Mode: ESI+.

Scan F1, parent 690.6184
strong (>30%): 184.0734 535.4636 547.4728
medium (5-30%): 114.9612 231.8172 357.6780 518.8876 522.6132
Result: Reads as inorganic or metal-containing ion. A better scan would help confirm this. Observed at 660 s.

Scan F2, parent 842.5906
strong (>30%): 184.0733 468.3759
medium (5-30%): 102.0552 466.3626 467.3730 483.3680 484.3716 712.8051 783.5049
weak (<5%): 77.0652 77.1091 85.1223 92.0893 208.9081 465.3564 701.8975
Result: C46H85NO10P+; most likely C46H84NO10P as [M+H]+. No structure assigned. Likely class: Glycerophospholipids. Observed at 662 s.
Assigned peaks: 483.3680: C28H51O6+ | 467.3730: C28H51O5+ | 184.0733: C5H15NO4P+ | 102.0552: C4H8NO2+

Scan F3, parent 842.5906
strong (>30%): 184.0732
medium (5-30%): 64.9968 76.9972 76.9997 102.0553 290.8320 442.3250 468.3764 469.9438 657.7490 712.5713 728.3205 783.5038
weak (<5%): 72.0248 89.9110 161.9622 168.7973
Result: Ion formula probably C46H85NO10P+. A better scan would help confirm this. Observed at 665 s.
Assigned peaks: 184.0732: C5H15NO4P+ | 102.0553: C4H8NO2+

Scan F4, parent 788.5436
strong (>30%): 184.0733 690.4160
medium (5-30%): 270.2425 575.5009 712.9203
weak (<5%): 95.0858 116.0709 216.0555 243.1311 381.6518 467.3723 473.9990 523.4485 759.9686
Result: Ion formula probably C42H79NO10P+. Observed at 665 s.

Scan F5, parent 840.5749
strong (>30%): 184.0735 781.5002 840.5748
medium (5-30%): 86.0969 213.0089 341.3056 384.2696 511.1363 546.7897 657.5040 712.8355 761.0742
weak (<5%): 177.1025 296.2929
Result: Tentatively the lipid PS 40:4 (C46H82NO10P, [M+H]+). The call may need more than this one scan. Observed at 666 s.
Assigned peaks: 840.5748: C46H83NO10P+ (precursor) | 781.5002: C43H74O10P+ (C3H9N lost) | 384.2696: C28H34N+ | 341.3056: C21H41O3+ | 184.0735: C5H15NO4P+ | 86.0969: C5H12N+

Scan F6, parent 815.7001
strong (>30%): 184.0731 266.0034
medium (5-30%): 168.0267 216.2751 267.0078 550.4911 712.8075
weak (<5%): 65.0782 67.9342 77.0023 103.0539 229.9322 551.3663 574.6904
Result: Ion formula probably C47H96N2O6P+. A better scan would help confirm this. Observed at 666 s.

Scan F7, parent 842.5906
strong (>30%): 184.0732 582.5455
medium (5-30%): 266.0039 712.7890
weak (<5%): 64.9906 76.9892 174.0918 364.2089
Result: C46H85NO10P+; most likely C46H84NO10P as [M+H]+. No structure assigned. Likely class: Glycerophospholipids. Observed at 672 s.
Assigned peaks: 582.5455: C36H72NO4+ | 184.0732: C5H15NO4P+

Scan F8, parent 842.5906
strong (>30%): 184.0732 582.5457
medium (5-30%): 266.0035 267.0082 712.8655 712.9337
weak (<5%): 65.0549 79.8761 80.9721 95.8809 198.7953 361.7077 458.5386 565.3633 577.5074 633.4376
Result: C46H85NO10P+; most likely C46H84NO10P as [M+H]+. No structure assigned. Observed at 675 s.
Assigned peaks: 582.5457: C36H72NO4+ | 184.0732: C5H15NO4P+

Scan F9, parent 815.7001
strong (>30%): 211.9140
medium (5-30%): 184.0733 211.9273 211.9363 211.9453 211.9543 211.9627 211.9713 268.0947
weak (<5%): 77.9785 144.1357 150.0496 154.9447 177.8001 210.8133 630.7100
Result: Composition C47H96N2O6P+; not identified further. Much of the strong signal is not assigned to this ion. Observed at 676 s.

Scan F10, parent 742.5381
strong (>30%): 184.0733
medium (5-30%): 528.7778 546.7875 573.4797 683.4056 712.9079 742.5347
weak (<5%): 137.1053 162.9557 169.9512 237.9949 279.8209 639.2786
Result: Ion formula probably C41H77NO8P+. Likely class: Glycerophospholipids. A better scan would help confirm this. Observed at 677 s.
Assigned peaks: 742.5347: C41H77NO8P+ (precursor) | 184.0733: C5H15NO4P+

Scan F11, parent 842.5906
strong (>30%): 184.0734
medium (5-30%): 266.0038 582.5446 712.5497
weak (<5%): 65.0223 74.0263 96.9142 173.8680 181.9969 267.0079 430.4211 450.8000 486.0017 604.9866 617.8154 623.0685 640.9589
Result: C46H85NO10P+; most likely C46H84NO10P as [M+H]+. No structure assigned. Likely class: Glycerophospholipids. Observed at 678 s.
Assigned peaks: 582.5446: C36H72NO4+ | 184.0734: C5H15NO4P+

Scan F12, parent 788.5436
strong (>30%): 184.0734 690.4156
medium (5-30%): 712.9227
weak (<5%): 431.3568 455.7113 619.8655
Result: Ion formula probably C42H79NO10P+. Much of the strong signal is not assigned to this ion. Observed at 678 s.

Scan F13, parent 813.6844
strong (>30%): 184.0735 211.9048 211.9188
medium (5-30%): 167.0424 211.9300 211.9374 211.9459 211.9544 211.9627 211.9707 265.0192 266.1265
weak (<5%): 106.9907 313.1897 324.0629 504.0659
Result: Composition C47H94N2O6P+; not identified further. A better scan would help confirm this. Much of the strong signal is not assigned to this ion. Observed at 679 s.

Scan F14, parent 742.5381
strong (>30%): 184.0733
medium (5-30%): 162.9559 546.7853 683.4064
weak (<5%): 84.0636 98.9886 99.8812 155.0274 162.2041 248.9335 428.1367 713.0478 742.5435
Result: Composition C41H77NO8P+; not identified further. Likely class: Glycerophospholipids. A better scan would help confirm this. Observed at 680 s.
Assigned peaks: 742.5435: C41H77NO8P+ (precursor) | 184.0733: C5H15NO4P+

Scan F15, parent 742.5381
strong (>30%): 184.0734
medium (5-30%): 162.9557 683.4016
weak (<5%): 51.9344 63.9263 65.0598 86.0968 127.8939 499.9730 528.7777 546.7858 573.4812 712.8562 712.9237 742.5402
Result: Ion formula probably C41H77NO8P+. Likely class: Glycerophospholipids. Observed at 681 s.
Assigned peaks: 742.5402: C41H77NO8P+ (precursor) | 184.0734: C5H15NO4P+

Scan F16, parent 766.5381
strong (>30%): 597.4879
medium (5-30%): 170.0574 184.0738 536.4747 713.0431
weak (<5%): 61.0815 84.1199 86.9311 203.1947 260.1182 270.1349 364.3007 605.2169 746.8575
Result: Tentatively CCC=CCC=CCC=CCCCCCCCC(=O)OC(COC(=O)CCCCCCCC=CCC=CCCCCC)COP(=O)(O)OCCN(C)C or a related isomer (C43H76NO8P, [M+H]+). Likely class: Glycerophospholipids. Observed at 681 s.
Assigned peaks: 597.4879: C39H65O4+ | 184.0738: C5H15NO4P+ | 170.0574: C4H13NO4P+

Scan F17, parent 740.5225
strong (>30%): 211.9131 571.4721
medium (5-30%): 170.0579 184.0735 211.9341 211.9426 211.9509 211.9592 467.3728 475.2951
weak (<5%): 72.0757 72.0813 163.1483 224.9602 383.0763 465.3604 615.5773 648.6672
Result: C41H75NO8P+; most likely C41H74NO8P as [M+H]+. No structure assigned. Likely class: Glycerophospholipids. Observed at 681 s.
Possible structures for C41H74NO8P [M+H]+ (probability): CCCCCC=CCC=CCC=CCCCCC(=O)OC(COC(=O)CCCCCCCC=CCCCCCC)COP(=O)(O)OCCN(C)C 0.14 | CCC=CCC=CCC=CCCCCCCCC(=O)OCC(COP(=O)(O)OCCN(C)C)OC(=O)CCCCCCCC=CCCCCCC 0.13 | other 0.73
Assigned peaks: 571.4721: C37H63O4+ | 467.3728: C28H51O5+ | 184.0735: C5H15NO4P+ | 170.0579: C4H13NO4P+ | 72.0813: C4H10N+

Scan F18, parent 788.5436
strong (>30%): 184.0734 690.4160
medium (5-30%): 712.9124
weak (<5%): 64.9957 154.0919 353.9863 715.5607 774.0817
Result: Ion formula probably C42H79NO10P+. Observed at 682 s.
Assigned peaks: 184.0734: C5H15NO4P+

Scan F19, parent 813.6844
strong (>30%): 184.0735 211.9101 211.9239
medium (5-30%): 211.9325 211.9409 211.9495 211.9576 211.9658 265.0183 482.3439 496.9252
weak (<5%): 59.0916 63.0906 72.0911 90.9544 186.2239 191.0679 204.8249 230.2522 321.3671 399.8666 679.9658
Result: Ion formula probably C47H94N2O6P+. Much of the strong signal is not assigned to this ion. Observed at 682 s.

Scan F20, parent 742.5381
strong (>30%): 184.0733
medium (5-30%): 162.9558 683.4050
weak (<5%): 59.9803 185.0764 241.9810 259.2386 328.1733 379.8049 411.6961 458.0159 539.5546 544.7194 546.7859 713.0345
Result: Composition C41H77NO8P+; not identified further. A better scan would help confirm this. Observed at 683 s.
Assigned peaks: 184.0733: C5H15NO4P+

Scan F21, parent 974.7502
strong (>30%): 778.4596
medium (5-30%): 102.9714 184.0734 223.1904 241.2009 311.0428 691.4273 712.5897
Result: Ion formula probably C54H104NO13+. Much of the strong signal is not assigned to this ion. Observed at 683 s.

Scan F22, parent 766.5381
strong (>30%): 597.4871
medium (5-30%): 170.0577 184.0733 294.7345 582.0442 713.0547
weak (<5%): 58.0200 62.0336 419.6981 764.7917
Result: Tentatively CCC=CCC=CCC=CCCCCCCCC(=O)OC(COC(=O)CCCCCCCC=CCC=CCCCCC)COP(=O)(O)OCCN(C)C or a related isomer (C43H76NO8P, [M+H]+). Likely class: Glycerophospholipids. Observed at 685 s.
Assigned peaks: 184.0733: C5H15NO4P+ | 170.0577: C4H13NO4P+

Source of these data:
Species: Saccharomyces cerevisiae
Instrument: Q Exactive
Material: yeast lipid extract spiked with target lipid standards
Method: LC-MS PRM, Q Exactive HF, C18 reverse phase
Project: MetaboLights MTBLS1376 - GNPS LipidCreator workbench to probe the lipidomic landscape - Targeted lipidomics analysis of S. cerevisiae to determine true and false identification
Keywords: GNPS Metabolomics MetaboLights
Accession: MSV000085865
